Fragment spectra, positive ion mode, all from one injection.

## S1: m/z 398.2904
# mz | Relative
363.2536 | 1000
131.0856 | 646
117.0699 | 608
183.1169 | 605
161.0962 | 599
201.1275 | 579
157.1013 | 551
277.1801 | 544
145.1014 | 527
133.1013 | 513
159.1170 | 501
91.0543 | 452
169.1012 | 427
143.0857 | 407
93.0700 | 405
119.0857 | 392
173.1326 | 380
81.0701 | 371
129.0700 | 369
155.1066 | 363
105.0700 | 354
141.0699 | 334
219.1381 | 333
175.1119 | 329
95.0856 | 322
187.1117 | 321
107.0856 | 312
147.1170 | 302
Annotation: C22H40NO5+; most likely C22H36O5 as [M+NH4]+. No structure assigned. It comes off at 583 s.
Peak assignments: 81.0701: C6H9+; 91.0543: C7H7+; 93.0700: C7H9+; 95.0856: C7H11+; 105.0700: C8H9+; 107.0856: C8H11+; 117.0699: C9H9+; 119.0857: C9H11+; 129.0700: C10H9+; 131.0856: C10H11+; 133.1013: C10H13+; 141.0699: C11H9+; 143.0857: C11H11+; 145.1014: C11H13+; 147.1170: C11H15+; 155.1066: C9H15O2+; 157.1013: C12H13+; 159.1170: C12H15+; 161.0962: C11H13O+; 169.1012: C13H13+; 173.1326: C13H17+; 175.1119: C12H15O+; 183.1169: C14H15+; 187.1117: C13H15O+; 201.1275: C14H17O+; 363.2536: C22H35O4+ (loss of H2O + NH3)

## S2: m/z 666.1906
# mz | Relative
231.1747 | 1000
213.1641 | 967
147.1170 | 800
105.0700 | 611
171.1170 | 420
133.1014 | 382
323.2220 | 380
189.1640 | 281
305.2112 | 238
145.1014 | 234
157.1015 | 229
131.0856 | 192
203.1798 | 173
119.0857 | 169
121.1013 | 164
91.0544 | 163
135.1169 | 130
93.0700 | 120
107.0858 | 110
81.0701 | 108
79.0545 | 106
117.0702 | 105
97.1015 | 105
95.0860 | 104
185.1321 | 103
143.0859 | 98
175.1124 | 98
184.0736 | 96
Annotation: Candidate ion formulas, none certain: C23H40NO19S+ 0.57. Top candidate: [M+H]+ of C23H39NO19S. If C23H40NO19S+: assigned ions: 323.2220 C19H31O4+, 305.2112 C19H29O3+, 231.1747 C16H23O+, 213.1641 C16H21+, 203.1798 C15H23+, 189.1640 C14H21+, 185.1321 C14H17+, 175.1124 C12H15O+, 171.1170 C13H15+, 157.1015 C12H13+, 147.1170 C11H15+, 145.1014 C11H13+, 143.0859 C11H11+, 135.1169 C10H15+, 133.1014 C10H13+, 131.0856 C10H11+, 121.1013 C9H13+, 119.0857 C9H11+, 117.0702 C9H9+, 107.0858 C8H11+, 105.0700 C8H9+, 97.1015 C7H13+, 95.0860 C7H11+, 93.0700 C7H9+, 91.0544 C7H7+, 81.0701 C6H9+, 79.0545 C6H7+. It comes off at 587 s.

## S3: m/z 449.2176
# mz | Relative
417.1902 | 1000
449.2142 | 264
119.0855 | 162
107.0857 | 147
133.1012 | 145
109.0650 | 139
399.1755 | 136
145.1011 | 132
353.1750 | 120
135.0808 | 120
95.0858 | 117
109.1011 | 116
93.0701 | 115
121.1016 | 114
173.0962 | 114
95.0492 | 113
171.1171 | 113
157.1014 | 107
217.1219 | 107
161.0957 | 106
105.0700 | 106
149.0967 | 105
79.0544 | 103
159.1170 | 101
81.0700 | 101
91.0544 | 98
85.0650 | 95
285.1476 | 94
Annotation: C24H33O8+; most likely C24H32O8 as [M+H]+. No structure assigned. It comes off at 561 s.
Peak assignments: 79.0544: C6H7+; 81.0700: C6H9+; 85.0650: C5H9O+; 91.0544: C7H7+; 93.0701: C7H9+; 95.0492: C6H7O+; 95.0858: C7H11+; 105.0700: C8H9+; 107.0857: C8H11+; 109.0650: C7H9O+; 109.1011: C8H13+; 119.0855: C9H11+; 121.1016: C9H13+; 133.1012: C10H13+; 135.0808: C9H11O+; 145.1011: C11H13+; 149.0967: C10H13O+; 157.1014: C12H13+; 159.1170: C12H15+; 161.0957: C11H13O+; 171.1171: C13H15+; 173.0962: C12H13O+; 217.1219: C14H17O2+; 353.1750: C22H25O4+ (loss of C2H8O4); 417.1902: C23H29O7+ (loss of CH4O); 449.2142: C24H33O8+ precursor

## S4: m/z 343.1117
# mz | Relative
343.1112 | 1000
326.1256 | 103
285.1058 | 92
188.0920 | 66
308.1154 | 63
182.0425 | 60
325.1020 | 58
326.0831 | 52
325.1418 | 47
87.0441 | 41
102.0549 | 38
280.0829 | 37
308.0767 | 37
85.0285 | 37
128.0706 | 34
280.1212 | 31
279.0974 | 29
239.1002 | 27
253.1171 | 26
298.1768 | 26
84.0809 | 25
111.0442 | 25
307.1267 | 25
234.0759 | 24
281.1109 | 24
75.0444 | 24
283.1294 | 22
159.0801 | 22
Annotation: C12H20N2NaO8+; most likely C12H20N2O8 as [M+Na]+. No structure assigned. Likely class: Carboxylic acids and derivatives. Another ion of the same compound would help confirm this. It comes off at 108 s.
Peak assignments: 75.0444: C3H7O2+; 84.0809: C5H10N+; 85.0285: C4H5O2+; 87.0441: C4H7O2+; 102.0549: C4H8NO2+; 111.0442: C6H7O2+; 128.0706: C6H10NO2+; 159.0801: C11H11O+; 182.0425: C6H9NNaO4+; 188.0920: C8H14NO4+; 239.1002: C9H16N2NaO4+; 253.1171: C10H18N2NaO4+ (loss of C2H2O4); 281.1109: C11H18N2NaO5+ (loss of CH2O3); 285.1058: C10H18N2NaO6+ (loss of C2H2O2); 325.1020: C12H18N2NaO7+ (loss of H2O); 343.1112: C12H20N2NaO8+ precursor

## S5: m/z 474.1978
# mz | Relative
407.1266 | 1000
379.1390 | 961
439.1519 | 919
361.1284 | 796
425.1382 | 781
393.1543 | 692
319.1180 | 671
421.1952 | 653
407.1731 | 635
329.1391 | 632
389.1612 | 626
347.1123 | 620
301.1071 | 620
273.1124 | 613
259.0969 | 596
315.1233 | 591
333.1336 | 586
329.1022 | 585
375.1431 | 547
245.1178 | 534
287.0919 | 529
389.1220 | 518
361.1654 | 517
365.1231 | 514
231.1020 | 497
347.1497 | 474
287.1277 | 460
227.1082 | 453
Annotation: Composition C21H32NO11+; not identified further. It comes off at 366 s.
Peak assignments: 231.1020: C14H15O3+; 245.1178: C15H17O3+; 259.0969: C15H15O4+; 315.1233: C18H19O5+; 329.1022: C18H17O6+; 329.1391: C19H21O5+; 333.1336: C18H21O6+; 347.1123: C18H19O7+; 347.1497: C19H23O6+; 361.1284: C19H21O7+; 361.1654: C20H25O6+; 365.1231: C18H21O8+; 379.1390: C19H23O8+ (loss of C2H9NO3); 393.1543: C20H25O8+ (loss of CH7NO3); 421.1952: C18H31NO10+•

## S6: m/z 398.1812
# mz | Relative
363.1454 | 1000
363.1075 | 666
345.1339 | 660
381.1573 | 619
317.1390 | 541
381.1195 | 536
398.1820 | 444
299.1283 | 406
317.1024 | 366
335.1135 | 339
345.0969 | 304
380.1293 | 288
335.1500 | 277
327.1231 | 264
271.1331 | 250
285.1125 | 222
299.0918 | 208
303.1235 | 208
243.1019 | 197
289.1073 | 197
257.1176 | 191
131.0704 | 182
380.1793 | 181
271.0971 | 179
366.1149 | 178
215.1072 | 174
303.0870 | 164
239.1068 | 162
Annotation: C19H28NO8+; most likely C19H24O8 as [M+NH4]+. No structure assigned. It comes off at 228 s.
Peak assignments: 131.0704: C6H11O3+; 215.1072: C14H15O2+; 239.1068: C16H15O2+; 257.1176: C16H17O3+; 271.0971: C16H15O4+; 271.1331: C17H19O3+; 285.1125: C17H17O4+; 289.1073: C16H17O5+; 299.0918: C17H15O5+ (loss of C2H13NO3); 299.1283: C18H19O4+ (loss of CH9NO4); 303.0870: C16H15O6+ (loss of C3H13NO2); 303.1235: C17H19O5+ (loss of C2H9NO3); 317.1024: C17H17O6+ (loss of C2H11NO2); 317.1390: C18H21O5+ (loss of CH7NO3); 327.1231: C19H19O5+ (loss of H9NO3); 335.1135: C17H19O7+ (loss of C2H9NO); 335.1500: C18H23O6+ (loss of CH5NO2); 345.1339: C19H21O6+ (loss of 2 H2O + NH3); 398.1820: C19H28NO8+ precursor

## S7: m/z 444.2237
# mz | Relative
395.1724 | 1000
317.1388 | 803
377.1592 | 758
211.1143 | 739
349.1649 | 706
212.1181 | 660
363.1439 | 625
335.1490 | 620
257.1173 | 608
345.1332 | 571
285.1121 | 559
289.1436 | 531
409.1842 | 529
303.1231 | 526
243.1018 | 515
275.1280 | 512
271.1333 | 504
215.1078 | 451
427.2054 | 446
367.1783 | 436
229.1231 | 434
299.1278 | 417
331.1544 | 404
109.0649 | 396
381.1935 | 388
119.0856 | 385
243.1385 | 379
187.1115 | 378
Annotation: C21H34NO9+; most likely C21H30O9 as [M+NH4]+. No structure assigned. It comes off at 501 s.
Peak assignments: 109.0649: C7H9O+; 119.0856: C9H11+; 187.1115: C13H15O+; 215.1078: C14H15O2+; 229.1231: C15H17O2+; 243.1018: C15H15O3+; 243.1385: C16H19O2+; 299.1278: C18H19O4+; 317.1388: C18H21O5+; 331.1544: C19H23O5+; 335.1490: C18H23O6+; 345.1332: C19H21O6+ (loss of C2H13NO3); 349.1649: C19H25O6+ (loss of C2H9NO3); 363.1439: C19H23O7+ (loss of C2H11NO2); 377.1592: C20H25O7+ (loss of CH9NO2)

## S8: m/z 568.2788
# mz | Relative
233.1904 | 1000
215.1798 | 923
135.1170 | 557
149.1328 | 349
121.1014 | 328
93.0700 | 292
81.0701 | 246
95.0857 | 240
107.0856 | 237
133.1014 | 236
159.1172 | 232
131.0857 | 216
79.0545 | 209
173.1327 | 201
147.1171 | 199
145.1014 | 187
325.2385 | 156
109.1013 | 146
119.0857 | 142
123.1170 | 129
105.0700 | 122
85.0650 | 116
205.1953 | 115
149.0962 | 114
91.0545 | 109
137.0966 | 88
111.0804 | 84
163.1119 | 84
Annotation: A weak lead: SQMG 16:3, C25H42O11S, [M+NH4]+. It comes off at 566 s.
Peak assignments: 79.0545: C6H7+; 81.0701: C6H9+; 85.0650: C5H9O+; 91.0545: C7H7+; 93.0700: C7H9+; 95.0857: C7H11+; 105.0700: C8H9+; 107.0856: C8H11+; 109.1013: C8H13+; 111.0804: C7H11O+; 119.0857: C9H11+; 121.1014: C9H13+; 123.1170: C9H15+; 131.0857: C10H11+; 133.1014: C10H13+; 135.1170: C10H15+; 137.0966: C9H13O+; 145.1014: C11H13+; 147.1171: C11H15+; 149.0962: C10H13O+; 149.1328: C11H17+; 159.1172: C12H15+; 163.1119: C11H15O+; 173.1327: C13H17+; 205.1953: C15H25+; 215.1798: C16H23+; 233.1904: C16H25O+; 325.2385: C19H33O4+

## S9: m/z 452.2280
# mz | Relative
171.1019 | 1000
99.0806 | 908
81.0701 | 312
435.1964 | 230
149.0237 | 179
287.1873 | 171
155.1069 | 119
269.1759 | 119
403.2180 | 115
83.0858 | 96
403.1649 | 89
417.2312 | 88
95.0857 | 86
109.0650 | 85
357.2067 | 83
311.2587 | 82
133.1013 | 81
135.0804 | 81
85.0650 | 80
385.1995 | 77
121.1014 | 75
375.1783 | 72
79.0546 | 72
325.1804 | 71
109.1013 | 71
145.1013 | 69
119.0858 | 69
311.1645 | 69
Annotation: Best ion formula, uncertain: C23H34NO8+. It comes off at 586 s.
Peak assignments: 79.0546: C6H7+; 81.0701: C6H9+; 83.0858: C6H11+; 85.0650: C5H9O+; 95.0857: C7H11+; 99.0806: C6H11O+; 109.0650: C7H9O+; 109.1013: C8H13+; 119.0858: C9H11+; 121.1014: C9H13+; 133.1013: C10H13+; 135.0804: C9H11O+; 145.1013: C11H13+; 149.0237: C8H5O3+; 155.1069: C9H15O2+; 171.1019: C9H15O3+; 269.1759: C15H25O4+; 311.1645: C20H23O3+; 325.1804: C21H25O3+; 357.2067: C22H29O4+ (loss of CH5NO4)

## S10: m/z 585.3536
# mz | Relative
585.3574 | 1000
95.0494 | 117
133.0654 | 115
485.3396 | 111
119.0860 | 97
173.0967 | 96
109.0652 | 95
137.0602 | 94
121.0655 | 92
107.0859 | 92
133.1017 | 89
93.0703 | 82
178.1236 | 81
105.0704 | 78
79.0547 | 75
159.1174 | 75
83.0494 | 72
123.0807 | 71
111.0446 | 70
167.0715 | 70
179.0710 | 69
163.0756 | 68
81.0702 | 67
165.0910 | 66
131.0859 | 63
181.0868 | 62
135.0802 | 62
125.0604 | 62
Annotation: Best ion formula, uncertain: C33H49N2O7+. This scan alone may not settle the call. It comes off at 417 s.
Peak assignments: 79.0547: C6H7+; 81.0702: C6H9+; 83.0494: C5H7O+; 93.0703: C7H9+; 95.0494: C6H7O+; 105.0704: C8H9+; 107.0859: C8H11+; 109.0652: C7H9O+; 111.0446: C6H7O2+; 119.0860: C9H11+; 121.0655: C8H9O+; 123.0807: C8H11O+; 125.0604: C7H9O2+; 131.0859: C10H11+; 133.0654: C9H9O+; 133.1017: C10H13+; 135.0802: C9H11O+; 137.0602: C8H9O2+; 159.1174: C12H15+; 163.0756: C10H11O2+; 165.0910: C10H13O2+; 173.0967: C12H13O+; 178.1236: C11H16NO+; 179.0710: C10H11O3+; 181.0868: C10H13O3+; 585.3574: C33H49N2O7+ precursor

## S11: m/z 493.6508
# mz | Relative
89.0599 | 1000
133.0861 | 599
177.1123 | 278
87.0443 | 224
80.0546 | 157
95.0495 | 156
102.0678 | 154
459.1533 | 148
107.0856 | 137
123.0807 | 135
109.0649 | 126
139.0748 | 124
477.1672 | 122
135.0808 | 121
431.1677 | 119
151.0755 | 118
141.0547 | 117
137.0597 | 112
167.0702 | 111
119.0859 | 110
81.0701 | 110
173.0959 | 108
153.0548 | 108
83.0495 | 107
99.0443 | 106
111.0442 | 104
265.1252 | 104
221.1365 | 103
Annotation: Fragments with one fitting formula: 173.0959 C12H13O+, 153.0548 C8H9O3+, 151.0755 C9H11O2+, 141.0547 C7H9O3+, 135.0808 C9H11O+, 133.0861 C6H13O3+, 123.0807 C8H11O+, 119.0859 C9H11+, 111.0442 C6H7O2+, 109.0649 C7H9O+, 107.0856 C8H11+, 99.0443 C5H7O2+, 95.0495 C6H7O+, 89.0599 C4H9O2+, 87.0443 C4H7O2+, 83.0495 C5H7O+, 81.0701 C6H9+. Commonly read as 133.0861 (polyethylene glycol unit), 89.0599 (polyethylene glycol unit), though other structures fit. It comes off at 359 s.

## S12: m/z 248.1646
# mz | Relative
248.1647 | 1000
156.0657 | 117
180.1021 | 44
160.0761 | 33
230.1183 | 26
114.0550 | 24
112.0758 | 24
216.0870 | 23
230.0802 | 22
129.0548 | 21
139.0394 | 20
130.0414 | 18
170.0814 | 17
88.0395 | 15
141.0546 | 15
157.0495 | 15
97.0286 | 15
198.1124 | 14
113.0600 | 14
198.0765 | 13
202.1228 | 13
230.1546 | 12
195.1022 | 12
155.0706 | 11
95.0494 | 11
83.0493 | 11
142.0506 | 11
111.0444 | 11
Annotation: Composition C15H22NO2+; not identified further. This scan alone may not settle the call. It comes off at 114 s.

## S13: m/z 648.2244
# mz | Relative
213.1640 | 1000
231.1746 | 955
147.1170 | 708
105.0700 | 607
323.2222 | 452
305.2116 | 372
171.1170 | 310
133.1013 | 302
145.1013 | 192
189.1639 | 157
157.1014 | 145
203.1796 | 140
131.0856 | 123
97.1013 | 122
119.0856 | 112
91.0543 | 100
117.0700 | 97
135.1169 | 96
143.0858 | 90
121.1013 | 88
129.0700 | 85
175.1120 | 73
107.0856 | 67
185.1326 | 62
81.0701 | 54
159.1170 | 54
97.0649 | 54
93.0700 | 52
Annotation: Candidate ion formulas, none certain: C38H34NO9+ 0.16. Fragments with one fitting formula: 171.1170 C13H15+, 159.1170 C12H15+, 157.1014 C12H13+, 147.1170 C11H15+, 145.1013 C11H13+, 143.0858 C11H11+, 135.1169 C10H15+, 133.1013 C10H13+, 131.0856 C10H11+, 129.0700 C10H9+, 121.1013 C9H13+, 119.0856 C9H11+, 117.0700 C9H9+, 107.0856 C8H11+, 105.0700 C8H9+, 97.1013 C7H13+, 97.0649 C6H9O+, 93.0700 C7H9+, 91.0543 C7H7+, 81.0701 C6H9+. It comes off at 509 s.

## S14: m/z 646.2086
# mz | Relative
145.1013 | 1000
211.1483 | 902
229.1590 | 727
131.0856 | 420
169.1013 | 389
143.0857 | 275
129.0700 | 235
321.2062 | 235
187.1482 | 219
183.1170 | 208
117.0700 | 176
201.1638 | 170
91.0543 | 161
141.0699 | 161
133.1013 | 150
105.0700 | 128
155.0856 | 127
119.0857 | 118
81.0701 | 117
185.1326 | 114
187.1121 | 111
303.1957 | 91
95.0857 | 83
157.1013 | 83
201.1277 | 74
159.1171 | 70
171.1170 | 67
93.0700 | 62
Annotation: Candidate ion formulas, none certain: C38H32NO9+ 0.18. Fragments with one fitting formula: 171.1170 C13H15+, 169.1013 C13H13+, 159.1171 C12H15+, 157.1013 C12H13+, 155.0856 C12H11+, 145.1013 C11H13+, 143.0857 C11H11+, 141.0699 C11H9+, 133.1013 C10H13+, 131.0856 C10H11+, 129.0700 C10H9+, 119.0857 C9H11+, 117.0700 C9H9+, 105.0700 C8H9+, 95.0857 C7H11+, 93.0700 C7H9+, 91.0543 C7H7+, 81.0701 C6H9+. Commonly read as 91.0543 (benzyl or tropylium), though other structures fit. It comes off at 506 s.

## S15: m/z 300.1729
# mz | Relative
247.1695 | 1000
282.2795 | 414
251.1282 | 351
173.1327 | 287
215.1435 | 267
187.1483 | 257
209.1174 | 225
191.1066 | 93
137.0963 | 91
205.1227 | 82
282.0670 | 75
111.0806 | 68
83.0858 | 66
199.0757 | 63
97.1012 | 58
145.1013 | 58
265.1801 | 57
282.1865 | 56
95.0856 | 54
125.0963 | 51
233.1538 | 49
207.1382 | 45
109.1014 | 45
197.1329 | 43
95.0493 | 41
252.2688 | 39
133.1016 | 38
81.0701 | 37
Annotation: Fragments with one fitting formula: 173.1327 C13H17+, 145.1013 C11H13+, 137.0963 C9H13O+, 125.0963 C8H13O+, 111.0806 C7H11O+, 97.1012 C7H13+, 95.0856 C7H11+, 83.0858 C6H11+. It comes off at 564 s.

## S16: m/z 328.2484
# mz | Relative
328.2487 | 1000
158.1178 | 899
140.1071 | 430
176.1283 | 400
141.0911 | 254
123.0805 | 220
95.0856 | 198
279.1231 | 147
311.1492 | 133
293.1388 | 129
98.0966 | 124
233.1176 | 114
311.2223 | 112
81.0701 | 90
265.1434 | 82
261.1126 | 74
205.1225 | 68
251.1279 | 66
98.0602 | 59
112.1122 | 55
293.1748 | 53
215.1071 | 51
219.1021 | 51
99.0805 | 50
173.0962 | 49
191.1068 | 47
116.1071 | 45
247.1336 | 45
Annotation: Tentatively CC(C)CC1NC(=O)CCCCCCCC(C)OC(=O)CC1O or a related isomer (C18H33NO4, [M+H]+). It comes off at 443 s.
Peak assignments: 81.0701: C6H9+; 95.0856: C7H11+; 98.0602: C5H8NO+; 98.0966: C6H12N+; 99.0805: C6H11O+; 112.1122: C7H14N+; 116.1071: C6H14NO+; 123.0805: C8H11O+; 140.1071: C8H14NO+; 141.0911: C8H13O2+; 158.1178: C8H16NO2+; 173.0962: C12H13O+; 176.1283: C8H18NO3+; 311.2223: C18H31O4+ (loss of NH3); 328.2487: C18H34NO4+ precursor

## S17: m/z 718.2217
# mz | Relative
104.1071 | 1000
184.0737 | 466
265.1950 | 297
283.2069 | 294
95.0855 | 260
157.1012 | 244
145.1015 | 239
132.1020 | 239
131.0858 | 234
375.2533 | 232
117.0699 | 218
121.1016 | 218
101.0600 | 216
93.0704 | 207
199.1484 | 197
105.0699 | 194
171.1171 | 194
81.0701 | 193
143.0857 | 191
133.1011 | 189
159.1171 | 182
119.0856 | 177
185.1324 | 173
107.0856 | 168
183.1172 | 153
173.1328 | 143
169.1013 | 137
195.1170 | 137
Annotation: Fragments with one fitting formula: 173.1328 C13H17+, 171.1171 C13H15+, 169.1013 C13H13+, 159.1171 C12H15+, 157.1012 C12H13+, 145.1015 C11H13+, 143.0857 C11H11+, 133.1011 C10H13+, 132.1020 C6H14NO2+, 131.0858 C10H11+, 121.1016 C9H13+, 119.0856 C9H11+, 117.0699 C9H9+, 107.0856 C8H11+, 105.0699 C8H9+, 104.1071 C5H14NO+, 101.0600 C5H9O2+, 95.0855 C7H11+, 93.0704 C7H9+, 81.0701 C6H9+. Commonly read as 104.1071 (choline), though other structures fit. It comes off at 609 s.

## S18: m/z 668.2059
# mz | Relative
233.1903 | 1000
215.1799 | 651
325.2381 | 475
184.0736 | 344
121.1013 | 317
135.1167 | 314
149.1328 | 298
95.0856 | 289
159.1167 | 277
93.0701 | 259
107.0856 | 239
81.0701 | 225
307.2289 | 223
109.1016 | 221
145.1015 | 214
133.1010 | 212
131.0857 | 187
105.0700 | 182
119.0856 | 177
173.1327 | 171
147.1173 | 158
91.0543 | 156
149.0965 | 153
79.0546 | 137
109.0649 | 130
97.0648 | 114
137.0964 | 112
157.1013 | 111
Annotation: Fragments with one fitting formula: 173.1327 C13H17+, 159.1167 C12H15+, 157.1013 C12H13+, 149.1328 C11H17+, 149.0965 C10H13O+, 147.1173 C11H15+, 145.1015 C11H13+, 137.0964 C9H13O+, 135.1167 C10H15+, 133.1010 C10H13+, 131.0857 C10H11+, 121.1013 C9H13+, 119.0856 C9H11+, 109.1016 C8H13+, 109.0649 C7H9O+, 107.0856 C8H11+, 105.0700 C8H9+, 97.0648 C6H9O+, 95.0856 C7H11+, 93.0701 C7H9+, 91.0543 C7H7+, 81.0701 C6H9+, 79.0546 C6H7+. Commonly read as 91.0543 (benzyl or tropylium), though other structures fit. It comes off at 599 s.

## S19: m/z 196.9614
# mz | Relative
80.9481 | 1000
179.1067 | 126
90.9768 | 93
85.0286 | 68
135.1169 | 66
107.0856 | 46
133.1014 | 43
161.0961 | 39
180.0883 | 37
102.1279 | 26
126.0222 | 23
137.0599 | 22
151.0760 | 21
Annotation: No confident match or formula. It comes off at 38 s.

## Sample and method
Source given for the study: Ocean Environmental Samples
Instrument: Q Exactive
Study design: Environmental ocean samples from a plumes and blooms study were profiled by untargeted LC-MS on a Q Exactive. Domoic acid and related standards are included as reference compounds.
Sample: method: Q Exactive LC-MS
Title: 220420 PlumesBlooms EnvMetabOrbi
Keywords: Ocean
